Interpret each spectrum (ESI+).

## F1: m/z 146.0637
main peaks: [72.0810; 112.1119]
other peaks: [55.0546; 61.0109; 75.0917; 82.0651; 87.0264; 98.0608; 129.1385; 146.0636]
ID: Likely formula C6H11NOS ([M+H]+, ion C6H12NOS+). The spectrum may be mixed. Retention time: 683 s. CE 30.
Possible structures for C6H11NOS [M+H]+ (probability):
0.12 2-propan-2-yl-1,3-thiazolidin-4-one, CC(C)C1NC(=O)CS1
0.05 6,6-dimethylthiomorpholin-3-one, CC1(C)CNC(=O)CS1
0.04 2-propyl-1,3-thiazolidin-4-one, CCCC1NC(=O)CS1
0.79 none of these

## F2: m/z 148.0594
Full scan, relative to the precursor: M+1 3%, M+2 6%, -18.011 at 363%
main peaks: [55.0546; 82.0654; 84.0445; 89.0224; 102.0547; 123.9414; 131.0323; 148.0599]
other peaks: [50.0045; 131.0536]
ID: Neutral losses: NH3 to 131.0323, CH2O2 to 102.0547, CH2O2 + H2O to 84.0445. Small ions: 102.0547 C4H8NO2+, 84.0445 C4H6NO+, 82.0654 C5H8N+. Possible markers: 84.0445 (glutamate or glutamine fragment). Retention time: 683 s. CE 30.

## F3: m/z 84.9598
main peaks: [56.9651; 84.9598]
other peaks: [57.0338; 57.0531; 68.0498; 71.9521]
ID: Reads as inorganic or metal-containing ion. Retention time: 682 s. CE 30.

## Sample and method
Organism or sample type: Arabidopsis thaliana
Instrument: Thermo Q Exactive HF hybrid Orbitrap
Method: HILIC amide, positive mode
Material: plant tissue
Study: Arabidopsis Nit1 knockout metabolomics
